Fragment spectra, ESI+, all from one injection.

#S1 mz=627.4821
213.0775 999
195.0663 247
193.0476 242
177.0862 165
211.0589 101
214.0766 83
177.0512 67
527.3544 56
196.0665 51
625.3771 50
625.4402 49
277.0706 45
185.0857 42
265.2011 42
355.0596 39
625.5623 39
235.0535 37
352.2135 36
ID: Tentative composition C36H67O8+. This ion alone may not settle the call. RT 10.3 min.

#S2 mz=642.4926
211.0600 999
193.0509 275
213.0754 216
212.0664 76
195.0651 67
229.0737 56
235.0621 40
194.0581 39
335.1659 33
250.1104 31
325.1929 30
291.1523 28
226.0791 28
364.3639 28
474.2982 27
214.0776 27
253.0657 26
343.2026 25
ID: Ion C36H68NO8+, likely [M+NH4]+ of C36H64O8; structure open. This ion alone may not settle the call. Confidence 0.75. RT 10.4 min.

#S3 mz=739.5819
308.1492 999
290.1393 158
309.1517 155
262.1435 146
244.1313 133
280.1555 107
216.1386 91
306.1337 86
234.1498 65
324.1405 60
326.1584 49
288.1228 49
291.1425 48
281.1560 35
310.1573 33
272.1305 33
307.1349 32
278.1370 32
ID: Formula candidates: C42H79N2O8+ (score 0.36, explains 90%). RT 10.4 min.

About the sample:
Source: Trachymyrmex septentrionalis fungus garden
Acquired on: maXis
Material: fungus garden
Extract: dichloromethane/methanol
Method: C18 reversed phase, ESI, maXis Q-TOF
Title: NSF T septentrionalis Fungus Gardens Extracts 01
MassIVE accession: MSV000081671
